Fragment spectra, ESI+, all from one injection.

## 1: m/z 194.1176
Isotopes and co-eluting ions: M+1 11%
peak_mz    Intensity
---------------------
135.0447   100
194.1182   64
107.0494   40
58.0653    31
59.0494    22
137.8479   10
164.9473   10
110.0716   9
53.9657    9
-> Ion C11H16NO2+, likely [M]+ of C11H16NO2; structure open. It comes off at 6.6 min. Collision energy 35.
Ranked candidates for C11H16NO2 [M]+: 0.55 (4-carboxyphenyl)methyl-trimethylazanium, C[N+](C)(C)Cc1ccc(C(=O)O)cc1 | 0.06 (3-carboxyphenyl)methyl-trimethylazanium, C[N+](C)(C)Cc1cccc(C(=O)O)c1 | 0.39 something else
Peaks: 58.0653 C3H8N+ | 59.0494 C3H7O+ | 107.0494 C7H7O+ | 135.0447 C8H7O2+ | 194.1182 C11H16NO2+ precursor

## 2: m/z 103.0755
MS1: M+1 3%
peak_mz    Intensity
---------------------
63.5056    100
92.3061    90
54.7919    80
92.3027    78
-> Ion formula probably C5H11O2+. This scan alone may not settle the call. Much of the strong signal is not assigned to this ion. It comes off at 6.7 min. Collision energy 35.

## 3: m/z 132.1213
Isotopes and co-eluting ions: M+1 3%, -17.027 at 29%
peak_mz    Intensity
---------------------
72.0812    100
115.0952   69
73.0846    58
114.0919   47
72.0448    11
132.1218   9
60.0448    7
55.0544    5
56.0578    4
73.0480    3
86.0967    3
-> [M+H]+ of C6H14N2O: N-acetylputrescine, CC(=O)NCCCCN. Likely class: Carboximidic acids and derivatives. What was isolated is the M+1 isotope of that ion. It comes off at 6.7 min. Collision energy 35.

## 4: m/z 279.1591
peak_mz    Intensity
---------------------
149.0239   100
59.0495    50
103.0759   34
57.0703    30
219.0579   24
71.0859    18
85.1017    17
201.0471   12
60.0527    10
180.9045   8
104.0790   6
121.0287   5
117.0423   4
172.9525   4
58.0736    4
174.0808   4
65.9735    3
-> Ion C16H23O4+, likely [M+H]+ of C16H22O4; structure open. Likely class: Benzene and substituted derivatives. The spectrum may be mixed. It comes off at 6.7 min. Collision energy 35.
Ranked candidates for C16H22O4 [M+H]+: 0.21 Octyl hydrogen phthalate, CCCCCCCCOC(=O)c1ccccc1C(=O)O | 0.08 Dibutyl phthalate, CCCCOC(=O)c1ccccc1C(=O)OCCCC | 0.07 Diisobutyl phthalate, CC(C)COC(=O)c1ccccc1C(=O)OCC(C)C | 0.64 something else
Peaks: 57.0703 C4H9+ | 59.0495 C3H7O+ | 71.0859 C5H11+ | 85.1017 C6H13+ | 103.0759 C5H11O2+ | 121.0287 C7H5O2+ | 149.0239 C8H5O3+

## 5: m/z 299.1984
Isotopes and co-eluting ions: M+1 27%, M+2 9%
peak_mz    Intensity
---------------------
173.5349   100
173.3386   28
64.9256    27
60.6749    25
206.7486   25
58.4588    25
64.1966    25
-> Ion formula C15H32KO3+; adduct and structure open. This ion alone may not settle the call. Much of the strong signal is not assigned to this ion. It comes off at 6.7 min. Collision energy 35.

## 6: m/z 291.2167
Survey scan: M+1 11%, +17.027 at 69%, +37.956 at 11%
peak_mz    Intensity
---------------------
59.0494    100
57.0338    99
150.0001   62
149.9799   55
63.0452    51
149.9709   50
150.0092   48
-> Ion formula C15H31O5+; adduct and structure open. This scan alone may not settle the call. It comes off at 6.7 min. Collision energy 35.
Peaks: 57.0338 C3H5O+ | 59.0494 C3H7O+ | 63.0452 C2H7O2+

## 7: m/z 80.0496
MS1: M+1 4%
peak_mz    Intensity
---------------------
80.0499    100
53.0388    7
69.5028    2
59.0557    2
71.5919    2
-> Ion formula C5H6N+; adduct and structure open. This scan alone may not settle the call. It comes off at 6.7 min. Collision energy 35.
Peaks: 53.0388 C4H5+ | 80.0499 C5H6N+ precursor

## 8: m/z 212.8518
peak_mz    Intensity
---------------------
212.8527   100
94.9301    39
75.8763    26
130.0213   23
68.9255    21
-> Likely inorganic or metal-containing ion. It comes off at 6.7 min. Collision energy 35.

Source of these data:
Organism: Vibrio cholerae
Mass spectrometer: Thermo Fusion Orbitrap
Study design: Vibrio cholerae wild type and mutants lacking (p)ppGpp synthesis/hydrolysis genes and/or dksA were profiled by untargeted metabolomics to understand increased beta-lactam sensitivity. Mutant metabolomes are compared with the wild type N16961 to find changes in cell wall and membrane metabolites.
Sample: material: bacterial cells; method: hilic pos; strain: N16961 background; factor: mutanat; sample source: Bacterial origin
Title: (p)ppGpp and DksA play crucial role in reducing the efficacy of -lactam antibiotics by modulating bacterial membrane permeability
